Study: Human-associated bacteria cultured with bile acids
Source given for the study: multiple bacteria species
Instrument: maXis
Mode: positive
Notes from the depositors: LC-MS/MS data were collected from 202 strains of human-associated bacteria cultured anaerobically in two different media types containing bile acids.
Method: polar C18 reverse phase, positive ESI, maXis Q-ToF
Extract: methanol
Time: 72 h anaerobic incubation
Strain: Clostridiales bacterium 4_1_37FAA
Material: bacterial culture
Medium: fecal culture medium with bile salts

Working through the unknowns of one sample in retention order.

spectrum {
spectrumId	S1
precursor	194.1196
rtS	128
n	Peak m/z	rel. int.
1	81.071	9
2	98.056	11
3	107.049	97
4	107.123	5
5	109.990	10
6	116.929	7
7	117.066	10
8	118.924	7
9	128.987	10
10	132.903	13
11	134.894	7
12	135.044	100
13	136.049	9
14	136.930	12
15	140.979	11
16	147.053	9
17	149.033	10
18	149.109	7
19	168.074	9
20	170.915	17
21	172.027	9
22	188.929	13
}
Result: No confident formula. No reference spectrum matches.

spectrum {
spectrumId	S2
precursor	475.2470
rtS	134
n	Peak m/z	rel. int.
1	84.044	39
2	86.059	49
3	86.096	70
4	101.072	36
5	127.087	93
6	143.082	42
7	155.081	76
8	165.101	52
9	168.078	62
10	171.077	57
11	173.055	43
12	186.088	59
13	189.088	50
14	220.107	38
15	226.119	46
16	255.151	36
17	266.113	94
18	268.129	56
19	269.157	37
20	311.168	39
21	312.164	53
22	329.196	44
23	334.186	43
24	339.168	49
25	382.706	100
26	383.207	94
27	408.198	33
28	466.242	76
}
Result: Low-mass fragments fit 173.055 C6H9N2O4+, 171.077 C7H11N2O3+, 143.082 C6H11N2O2+, 86.096 C5H12N+. Often a marker: 86.096 (leucine or isoleucine immonium); isomers are possible. No confident formula. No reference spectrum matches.

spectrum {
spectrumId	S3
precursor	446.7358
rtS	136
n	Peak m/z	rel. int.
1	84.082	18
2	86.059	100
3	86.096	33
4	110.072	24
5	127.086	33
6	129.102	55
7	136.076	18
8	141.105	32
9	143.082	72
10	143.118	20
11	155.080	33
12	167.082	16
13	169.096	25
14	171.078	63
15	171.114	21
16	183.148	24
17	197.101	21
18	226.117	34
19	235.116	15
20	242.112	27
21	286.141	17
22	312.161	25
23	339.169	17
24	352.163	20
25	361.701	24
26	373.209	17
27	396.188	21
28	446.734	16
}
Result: Low-mass fragments fit 143.118 C7H15N2O+, 143.082 C6H11N2O2+, 136.076 C8H10NO+, 86.096 C5H12N+, 86.059 C4H8NO+. Often a marker: 136.076 (tyrosine immonium), 86.096 (leucine or isoleucine immonium); isomers are possible. No confident formula. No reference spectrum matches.

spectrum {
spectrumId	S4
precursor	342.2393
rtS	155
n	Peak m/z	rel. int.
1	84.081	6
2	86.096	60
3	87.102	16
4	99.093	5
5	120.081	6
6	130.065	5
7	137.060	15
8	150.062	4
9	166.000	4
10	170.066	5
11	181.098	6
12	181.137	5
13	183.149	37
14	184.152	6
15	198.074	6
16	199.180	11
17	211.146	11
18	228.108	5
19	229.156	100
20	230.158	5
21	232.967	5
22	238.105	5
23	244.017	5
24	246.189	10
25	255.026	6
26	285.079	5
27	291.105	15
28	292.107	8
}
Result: Composition C17H32N3O4+; not identified further.

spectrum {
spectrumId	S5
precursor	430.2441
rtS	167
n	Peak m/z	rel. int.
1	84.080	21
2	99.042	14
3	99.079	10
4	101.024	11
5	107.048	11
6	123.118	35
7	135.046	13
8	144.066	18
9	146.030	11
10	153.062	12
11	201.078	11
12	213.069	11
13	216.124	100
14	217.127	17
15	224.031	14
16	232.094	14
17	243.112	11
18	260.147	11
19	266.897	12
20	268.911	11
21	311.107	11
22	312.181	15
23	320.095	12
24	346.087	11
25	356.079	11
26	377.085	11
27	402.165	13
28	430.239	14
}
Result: Best ion formula, uncertain: C21H36NO8+.

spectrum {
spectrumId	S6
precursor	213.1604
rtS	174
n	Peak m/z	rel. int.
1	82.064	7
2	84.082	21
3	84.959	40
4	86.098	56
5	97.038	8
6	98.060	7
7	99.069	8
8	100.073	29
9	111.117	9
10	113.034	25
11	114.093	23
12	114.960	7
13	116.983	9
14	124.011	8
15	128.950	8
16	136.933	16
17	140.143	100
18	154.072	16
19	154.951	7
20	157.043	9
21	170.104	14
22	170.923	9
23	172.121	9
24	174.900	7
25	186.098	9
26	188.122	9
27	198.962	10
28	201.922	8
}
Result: Best ion formula, uncertain: C11H21N2O2+.

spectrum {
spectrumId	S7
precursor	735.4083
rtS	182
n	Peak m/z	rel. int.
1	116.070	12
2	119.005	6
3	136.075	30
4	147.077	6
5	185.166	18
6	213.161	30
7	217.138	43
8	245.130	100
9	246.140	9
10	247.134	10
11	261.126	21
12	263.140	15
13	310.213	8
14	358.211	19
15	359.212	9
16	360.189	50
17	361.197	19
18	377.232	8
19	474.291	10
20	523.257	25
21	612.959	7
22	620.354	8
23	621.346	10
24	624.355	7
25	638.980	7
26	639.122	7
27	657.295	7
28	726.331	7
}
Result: Best ion formula, uncertain: C39H55N6O8+.
Ranked candidates for C39H54N6O8 [M+H]+: CC(C)CC(N)C(=O)NC(C(=O)NC(Cc1ccc(O)cc1)C(=O)N1CCCC1C(=O)NC(Cc1ccccc1)C(=O)N1CCCC1C(=O)O)C(C)C 18% | CCC(C)C(NC(=O)C(Cc1ccccc1)NC(=O)C1CCCN1C(=O)C(N)Cc1ccc(O)cc1)C(=O)NC(C(=O)N1CCCC1C(=O)O)C(C)C (in silico) 12% | CC(C)CC(NC(=O)C1CCCN1C(=O)C(NC(=O)C(N)Cc1ccc(O)cc1)C(C)C)C(=O)NC(Cc1ccccc1)C(=O)N1CCCC1C(=O)O 4% | none of these 66%
Peak formulas, by exact mass: m/z 621.346 C38H45N4O4+ | m/z 474.291 C21H40N5O7+ | m/z 377.232 C22H33O5+ | m/z 310.213 C16H28N3O3+ | m/z 263.140 C14H19N2O3+ | m/z 261.126 C17H15N3+• | m/z 147.077 C5H11N2O3+ | m/z 136.075 C8H10NO+ | m/z 116.070 C5H10NO2+

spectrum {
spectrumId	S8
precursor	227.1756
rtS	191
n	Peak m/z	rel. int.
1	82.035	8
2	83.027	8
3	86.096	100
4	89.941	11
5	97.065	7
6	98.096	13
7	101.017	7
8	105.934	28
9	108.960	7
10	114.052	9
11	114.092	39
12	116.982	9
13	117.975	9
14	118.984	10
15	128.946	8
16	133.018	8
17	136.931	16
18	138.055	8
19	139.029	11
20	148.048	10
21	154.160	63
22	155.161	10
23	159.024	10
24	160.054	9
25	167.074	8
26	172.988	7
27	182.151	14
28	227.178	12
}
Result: Composition C12H23N2O2+; not identified further.
